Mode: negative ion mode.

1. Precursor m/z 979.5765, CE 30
* 118.9833;5
* 172.0874;5
* 175.0490;5
* 183.0477;5
* 228.0256;5 <C3H12NNaO7P->
* 281.2490;100 <C18H33O2->
* 327.8072;5
* 388.3626;4
* 478.2953;11
* 522.4860;5
* 543.7352;5
Call: Ion formula probably C46H90N2NaO14P2-. Another ion of the same compound would help confirm this. Confidence 0.81. It comes off at 3.5 min.

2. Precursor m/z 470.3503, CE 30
* 281.2488;100 <C18H33O2->
Call: Ion formula probably C26H48NO6-. Confidence 0.75. It comes off at 3.5 min.

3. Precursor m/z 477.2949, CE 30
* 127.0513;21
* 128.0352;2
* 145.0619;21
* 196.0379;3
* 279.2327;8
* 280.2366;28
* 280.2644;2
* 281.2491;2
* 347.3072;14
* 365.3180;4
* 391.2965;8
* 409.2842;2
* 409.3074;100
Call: No confident match or formula. It comes off at 3.5 min.

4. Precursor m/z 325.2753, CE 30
* 92.0517;1
* 156.8029;1
* 198.0607;1
* 209.1193;1
* 271.8378;1
* 295.2640;5 <C19H35O2- (CH2O lost)>
* 307.2646;14 <C20H35O2- (H2O lost)>
* 325.2751;100 <precursor>
Call: Tentatively the lipid FA 20:1;O (C20H38O3, [M-H]-). Confidence 0.56. It comes off at 3.6 min.

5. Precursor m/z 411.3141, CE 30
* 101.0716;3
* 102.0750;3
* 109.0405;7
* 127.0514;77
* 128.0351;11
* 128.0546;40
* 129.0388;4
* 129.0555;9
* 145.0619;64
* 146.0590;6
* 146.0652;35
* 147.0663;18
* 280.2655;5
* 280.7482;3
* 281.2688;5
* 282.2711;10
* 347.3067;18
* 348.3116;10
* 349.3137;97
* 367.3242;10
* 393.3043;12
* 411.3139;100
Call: Mass differences fit H2O to 393.3043, CO2 to 367.3242, C5H7NO3 to 282.2711. It comes off at 3.6 min.

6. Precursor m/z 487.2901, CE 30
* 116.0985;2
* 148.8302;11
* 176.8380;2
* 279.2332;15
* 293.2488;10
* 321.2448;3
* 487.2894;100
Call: Ion formula probably C25H43O9-. This scan alone may not settle the call. It comes off at 3.6 min.

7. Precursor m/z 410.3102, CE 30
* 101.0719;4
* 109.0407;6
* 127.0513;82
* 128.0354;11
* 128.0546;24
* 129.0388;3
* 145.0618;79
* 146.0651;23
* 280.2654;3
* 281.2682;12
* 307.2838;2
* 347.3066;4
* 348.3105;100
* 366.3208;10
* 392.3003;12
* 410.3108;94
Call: The ion is C23H41N2O4-. Likely class: Carboxylic acids and derivatives. What was isolated is the M+1 isotope of that ion. Confidence 0.94. It comes off at 3.7 min.

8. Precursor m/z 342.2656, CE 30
* 83.9291;8
* 86.0554;7
* 104.0350;28 <C3H6NO3->
* 108.1193;8
* 141.0273;8
* 195.1663;7
* 198.9595;8
* 237.2222;21 <C16H29O->
* 268.2648;15 <C17H34NO- (C2H2O3 lost)>
* 280.2649;60 <C18H34NO- (CH2O3 lost)>
* 294.2445;73 <C18H32NO2- (CH4O2 lost)>
* 312.2543;100 <C18H34NO3- (CH2O lost)>
* 316.0861;8
* 342.2655;22 <precursor>
Call: [M-H]- of C19H37NO4; probably Ser-C16:0, CCCCCCCCCCCCCCCC(=O)NC(CO)C(=O)O or a near isomer. Likely class: Carboxylic acids and derivatives. Confidence 0.77. It comes off at 3.7 min.
Ranked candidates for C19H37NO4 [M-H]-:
Ser-C16:0, CCCCCCCCCCCCCCCC(=O)NC(CO)C(=O)O 77%
not listed 23%

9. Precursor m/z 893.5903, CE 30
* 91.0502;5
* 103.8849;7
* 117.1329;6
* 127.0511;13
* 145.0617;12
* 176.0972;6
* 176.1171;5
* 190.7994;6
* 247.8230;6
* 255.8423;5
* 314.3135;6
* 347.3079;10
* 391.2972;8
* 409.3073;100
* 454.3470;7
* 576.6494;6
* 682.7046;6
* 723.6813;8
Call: No confident match or formula. It comes off at 3.7 min.

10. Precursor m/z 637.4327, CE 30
* 85.0875;16
* 87.9550;16
* 125.0968;34 <C8H13O->
* 171.1023;49 <C9H15O3->
* 171.1946;18
* 177.0458;18
* 209.1184;100 <C12H17O3->
* 251.8481;16
* 293.2123;40 <C18H29O3->
* 307.1913;63 <C18H27O4->
* 311.2226;29 <C18H31O4->
* 458.1567;19
* 466.9030;20
* 524.3759;17
* 553.6927;16
Call: Ion formula probably C36H61O9-. Confidence 0.76. It comes off at 3.7 min.

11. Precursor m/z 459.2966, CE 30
* 104.9890;4
* 116.0120;3
* 143.0576;4
* 148.8179;7
* 148.8293;14
* 148.8366;9
* 148.8422;6
* 148.8478;6
* 148.8537;5
* 243.7731;4
* 266.9582;3
* 279.2332;100 <C18H31O2->
* 393.3625;4
Call: Ion formula probably C24H43O8-. Confidence 0.80. It comes off at 3.7 min.

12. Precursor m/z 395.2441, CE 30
* 77.8931;6
* 78.0808;5
* 113.0820;5
* 135.0662;46 <C5H11O4->
* 147.0665;16 <C6H11O4->
* 177.0769;29 <C7H13O5->
* 205.1606;8 <C14H21O->
* 224.0211;6
* 259.1712;8 <C17H23O2->
* 277.1812;100 <C17H25O3->
* 277.2176;8 <C18H29O2->
* 295.2289;12 <C18H31O3->
* 377.2828;7
* 377.3083;7
* 385.7525;6
* 395.2442;80 <precursor>
Call: Ion formula probably C22H35O6-. Confidence 0.78. It comes off at 3.8 min.

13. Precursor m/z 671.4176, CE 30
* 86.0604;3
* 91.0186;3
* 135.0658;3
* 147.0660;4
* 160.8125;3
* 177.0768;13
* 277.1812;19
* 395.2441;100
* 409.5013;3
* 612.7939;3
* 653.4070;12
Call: Mass differences fit H2O to 653.4070. Tentative formulas, best first: C39H59O9- (80% of fragment height). Top candidate: [M-H]- of C39H60O9. Under C39H59O9-: fragments: 653.4070 C39H57O8-, 395.2441 C22H35O6-, 277.1812 C17H25O3-, 177.0768 C7H13O5-, 147.0660 C6H11O4-. It comes off at 3.8 min.

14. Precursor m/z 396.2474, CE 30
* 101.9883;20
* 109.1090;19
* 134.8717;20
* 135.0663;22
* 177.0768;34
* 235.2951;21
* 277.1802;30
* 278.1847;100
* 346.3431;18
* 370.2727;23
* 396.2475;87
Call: Ion formula probably C22H35O6-. What was isolated is the M+1 isotope of that ion. It comes off at 3.8 min.

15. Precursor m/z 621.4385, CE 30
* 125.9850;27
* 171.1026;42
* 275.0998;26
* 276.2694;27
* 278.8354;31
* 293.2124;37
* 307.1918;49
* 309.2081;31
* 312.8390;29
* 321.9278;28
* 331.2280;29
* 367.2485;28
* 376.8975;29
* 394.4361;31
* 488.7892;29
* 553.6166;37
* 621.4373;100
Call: The ion is C36H61O8-. It comes off at 3.8 min.

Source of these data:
Sample origin: Helicoverpa armigera
MS platform: Thermo Fusion Tribrid Orbitrap
This injection: time: mid response (12-24 h); material: whole larvae; treatment: artificial diet with rCanPI-7 protease inhibitor; medium: artificial diet; method: negative mode; chromatography: Reversed phase; ACQUITY UPLC HSS T3 (100 x 2.1mm,1.8um)
Study: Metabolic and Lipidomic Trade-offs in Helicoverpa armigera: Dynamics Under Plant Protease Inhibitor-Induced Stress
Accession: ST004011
